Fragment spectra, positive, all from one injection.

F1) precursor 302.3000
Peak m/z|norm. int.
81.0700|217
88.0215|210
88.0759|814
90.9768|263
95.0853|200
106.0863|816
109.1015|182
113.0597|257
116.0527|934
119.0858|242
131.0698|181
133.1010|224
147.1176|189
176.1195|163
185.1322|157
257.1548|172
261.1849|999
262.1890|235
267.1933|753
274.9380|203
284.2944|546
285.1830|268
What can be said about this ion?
By mass alone: 95.0853 C7H11+, 88.0759 C4H10NO+, 81.0700 C6H9+. No confident formula. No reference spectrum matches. RT = 586 s

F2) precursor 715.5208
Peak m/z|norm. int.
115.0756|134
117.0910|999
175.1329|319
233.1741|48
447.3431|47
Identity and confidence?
Tentatively PPG (12), CC(O)COC(C)COC(C)COC(C)COC(C)COC(C)COC(C)COC(C)COC(C)COC(C)COC(C)COC(C)CO (C36H74O13, [M+H]+). Confidence 0.69. RT = 587 s.
Chance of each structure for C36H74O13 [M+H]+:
PPG (12), CC(O)COC(C)COC(C)COC(C)COC(C)COC(C)COC(C)COC(C)COC(C)COC(C)COC(C)COC(C)CO (0.69)
none of these (0.31)

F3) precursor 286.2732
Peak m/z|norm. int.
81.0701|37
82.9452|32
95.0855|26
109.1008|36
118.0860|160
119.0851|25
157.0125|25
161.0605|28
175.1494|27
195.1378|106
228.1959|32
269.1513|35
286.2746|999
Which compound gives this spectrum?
Ion C17H36NO2+, likely [M+H]+ of C17H35NO2; structure open. Confidence 0.72. RT = 587 s

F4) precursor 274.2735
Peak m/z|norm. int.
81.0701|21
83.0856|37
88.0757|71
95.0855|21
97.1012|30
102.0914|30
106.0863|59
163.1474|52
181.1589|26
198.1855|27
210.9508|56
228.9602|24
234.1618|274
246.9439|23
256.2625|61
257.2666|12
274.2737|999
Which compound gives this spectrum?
Neutral losses: H2O to 256.2625. The ion is C16H36NO2+. RT = 587 s

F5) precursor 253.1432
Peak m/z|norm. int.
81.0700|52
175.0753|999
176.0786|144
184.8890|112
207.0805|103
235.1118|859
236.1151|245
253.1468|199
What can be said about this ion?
Best ion formula, uncertain: C14H21O4+. This ion alone may not settle the call. RT = 588 s

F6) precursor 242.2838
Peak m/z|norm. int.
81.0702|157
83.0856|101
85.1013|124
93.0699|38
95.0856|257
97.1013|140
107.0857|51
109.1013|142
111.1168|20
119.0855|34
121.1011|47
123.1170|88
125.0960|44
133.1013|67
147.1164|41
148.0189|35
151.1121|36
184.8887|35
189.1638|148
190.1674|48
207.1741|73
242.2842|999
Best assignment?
Best ion formula, uncertain: C16H36N+. Possibly formed in the source. RT = 588 s

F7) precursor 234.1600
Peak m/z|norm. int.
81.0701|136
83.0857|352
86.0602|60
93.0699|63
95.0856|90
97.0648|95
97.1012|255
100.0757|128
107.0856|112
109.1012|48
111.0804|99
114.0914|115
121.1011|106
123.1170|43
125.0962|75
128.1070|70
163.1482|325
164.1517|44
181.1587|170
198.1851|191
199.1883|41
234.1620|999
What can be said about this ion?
By mass alone: 163.1482 C12H19+, 121.1011 C9H13+, 114.0914 C6H12NO+, 107.0856 C8H11+, 100.0757 C5H10NO+, 97.1012 C7H13+, 83.0857 C6H11+, 81.0701 C6H9+. Formula candidates: C13H20N3O+ (85% of fragment height). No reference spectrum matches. RT = 589 s

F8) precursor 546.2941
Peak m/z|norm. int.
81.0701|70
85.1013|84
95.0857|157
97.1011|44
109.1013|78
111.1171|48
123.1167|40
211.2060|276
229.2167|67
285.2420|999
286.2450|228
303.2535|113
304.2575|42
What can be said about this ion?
A weak lead: SQMG 14:0, C23H44O11S, [M+NH4]+. Confidence 0.65. RT = 589 s

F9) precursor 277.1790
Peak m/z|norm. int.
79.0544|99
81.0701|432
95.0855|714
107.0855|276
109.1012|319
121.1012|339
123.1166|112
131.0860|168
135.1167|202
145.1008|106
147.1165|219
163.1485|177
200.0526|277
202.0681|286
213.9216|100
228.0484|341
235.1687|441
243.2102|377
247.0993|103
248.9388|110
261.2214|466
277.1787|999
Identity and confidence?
Neutral losses: C2H2O to 235.1687. Best ion formula, uncertain: C17H25O3+. Confidence 0.72. RT = 590 s

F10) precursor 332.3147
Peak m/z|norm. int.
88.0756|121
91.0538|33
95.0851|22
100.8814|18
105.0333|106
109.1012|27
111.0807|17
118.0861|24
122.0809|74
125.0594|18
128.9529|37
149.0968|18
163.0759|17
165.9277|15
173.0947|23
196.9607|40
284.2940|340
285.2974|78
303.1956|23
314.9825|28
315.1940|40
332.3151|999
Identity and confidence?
By mass alone: 122.0809 C4H12NO3+, 118.0861 C5H12NO2+, 111.0807 C7H11O+, 109.1012 C8H13+, 95.0851 C7H11+, 91.0538 C7H7+, 88.0756 C4H10NO+. Formula candidates: C19H42NO3+ (65% of fragment height). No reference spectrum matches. RT = 592 s

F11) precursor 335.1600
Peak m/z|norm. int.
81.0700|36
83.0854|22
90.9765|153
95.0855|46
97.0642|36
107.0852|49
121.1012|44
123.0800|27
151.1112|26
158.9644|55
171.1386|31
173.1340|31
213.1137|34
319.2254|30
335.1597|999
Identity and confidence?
Best ion formula, uncertain: C17H23N2O5+. This spectrum alone may not be enough to confirm it. Confidence 0.72. RT = 592 s

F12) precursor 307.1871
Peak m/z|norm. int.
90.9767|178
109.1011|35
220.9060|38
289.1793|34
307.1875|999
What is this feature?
Best ion formula, uncertain: C16H28NaO4+. RT = 592 s

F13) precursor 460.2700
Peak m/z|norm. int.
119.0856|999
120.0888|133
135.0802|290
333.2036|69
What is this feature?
By mass alone: 119.0856 C9H11+. No confident formula. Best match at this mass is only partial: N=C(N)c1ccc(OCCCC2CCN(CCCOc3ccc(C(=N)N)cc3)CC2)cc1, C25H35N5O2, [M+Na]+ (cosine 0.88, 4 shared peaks). RT = 593 s

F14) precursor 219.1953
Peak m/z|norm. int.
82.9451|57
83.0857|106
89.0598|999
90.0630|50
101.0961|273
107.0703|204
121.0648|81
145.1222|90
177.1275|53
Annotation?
[M+H]+ of C12H26O3, probably 1-[2-(2-butoxyethoxy)ethoxy]butane, CCCCOCCOCCOCCCC. Confidence 0.70. RT = 593 s.
Chance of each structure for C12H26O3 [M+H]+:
1-[2-(2-butoxyethoxy)ethoxy]butane, CCCCOCCOCCOCCCC (0.70)
none of these (0.30)

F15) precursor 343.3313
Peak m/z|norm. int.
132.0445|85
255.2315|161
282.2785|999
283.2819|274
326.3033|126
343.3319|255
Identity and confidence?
Ion C20H43N2O2+, likely [M+H]+ of C20H42N2O2; structure open. Confidence 0.97. RT = 594 s.
Chance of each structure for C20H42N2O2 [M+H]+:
N-[2-(2-hydroxyethylamino)ethyl]hexadecanamide, CCCCCCCCCCCCCCCC(=O)NCCNCCO (0.30)
CCCCCCCCCCCCCCCC(=O)N(CCN)CCO (in silico) (0.09)
none of these (0.61)

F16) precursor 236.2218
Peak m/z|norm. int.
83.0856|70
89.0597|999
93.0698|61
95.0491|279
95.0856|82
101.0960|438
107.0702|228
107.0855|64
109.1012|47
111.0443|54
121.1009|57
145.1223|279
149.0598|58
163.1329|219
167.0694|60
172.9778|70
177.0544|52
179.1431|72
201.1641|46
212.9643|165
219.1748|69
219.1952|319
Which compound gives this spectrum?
Neutral losses: NH3 to 219.1952. [M+NH4]+ of C12H26O3, probably 1-[2-(2-butoxyethoxy)ethoxy]butane, CCCCOCCOCCOCCCC. Class: Organooxygen compounds. Confidence 0.77. RT = 594 s.
Chance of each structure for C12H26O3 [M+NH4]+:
1-[2-(2-butoxyethoxy)ethoxy]butane, CCCCOCCOCCOCCCC (0.77)
none of these (0.23)

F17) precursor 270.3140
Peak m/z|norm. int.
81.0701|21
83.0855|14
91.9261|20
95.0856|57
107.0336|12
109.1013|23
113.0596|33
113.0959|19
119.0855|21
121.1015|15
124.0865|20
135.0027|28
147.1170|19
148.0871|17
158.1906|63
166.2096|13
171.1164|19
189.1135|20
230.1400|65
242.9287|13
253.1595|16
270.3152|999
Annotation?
Best ion formula, uncertain: C18H40N+. This scan alone may not settle the call. RT = 595 s

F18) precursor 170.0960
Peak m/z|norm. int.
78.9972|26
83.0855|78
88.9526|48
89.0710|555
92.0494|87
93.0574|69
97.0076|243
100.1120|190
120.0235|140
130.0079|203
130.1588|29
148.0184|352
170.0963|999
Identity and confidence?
Neutral losses: C6H6 to 92.0494. The ion is C12H12N+. Some main peaks are unassigned, so the spectrum may be mixed. RT = 595 s

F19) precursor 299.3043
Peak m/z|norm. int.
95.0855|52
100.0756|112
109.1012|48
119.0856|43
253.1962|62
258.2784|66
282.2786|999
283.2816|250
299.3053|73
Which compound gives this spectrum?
Neutral losses: NH3 to 282.2786. [M+H]+ of C18H38N2O; a weak lead is N-(2-aminoethyl)hexadecanamide, CCCCCCCCCCCCCCCC(=O)NCCN or something close to it. Confidence 0.56. RT = 595 s.
Chance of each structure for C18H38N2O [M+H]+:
N-(2-aminoethyl)hexadecanamide, CCCCCCCCCCCCCCCC(=O)NCCN (0.56)
none of these (0.44)

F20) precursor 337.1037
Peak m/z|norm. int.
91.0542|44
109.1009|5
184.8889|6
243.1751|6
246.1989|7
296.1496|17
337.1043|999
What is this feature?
By mass alone: 109.1009 C8H13+, 91.0542 C7H7+. Possible markers: 91.0542 (benzyl or tropylium). No confident formula. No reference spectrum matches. RT = 597 s

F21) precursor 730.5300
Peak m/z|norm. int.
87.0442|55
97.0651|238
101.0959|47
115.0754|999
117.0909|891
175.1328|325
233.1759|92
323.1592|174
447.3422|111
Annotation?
Ion C36H76NO13+, likely [M+NH4]+ of C36H72O13; structure open. Confidence 0.77. RT = 597 s.
Chance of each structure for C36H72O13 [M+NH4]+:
CC(O)COC(C)COC(C)COC(C)COC(C)COC(C)COC(C)COC(C)COC(C)COC(C)COC(C)COCC1CO1 (in silico) (0.11)
none of these (0.89)

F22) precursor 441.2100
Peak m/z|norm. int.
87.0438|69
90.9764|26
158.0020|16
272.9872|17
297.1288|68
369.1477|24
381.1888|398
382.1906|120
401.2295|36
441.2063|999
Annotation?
Neutral losses: C2H4O2 to 381.1888. By mass alone: 87.0438 C4H7O2+. No confident formula. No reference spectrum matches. RT = 597 s

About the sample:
Source given for the study: environmental samples
Instrument: Q Exactive
Preparation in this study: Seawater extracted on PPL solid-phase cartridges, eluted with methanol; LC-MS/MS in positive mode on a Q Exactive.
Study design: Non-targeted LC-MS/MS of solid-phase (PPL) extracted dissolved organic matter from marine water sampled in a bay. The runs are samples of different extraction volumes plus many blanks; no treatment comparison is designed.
Extract: PPL solid-phase extraction
Material: seawater dissolved organic matter
Method: positive mode
Project: Marine DOM Hawaii K-Bay Survey
Tags: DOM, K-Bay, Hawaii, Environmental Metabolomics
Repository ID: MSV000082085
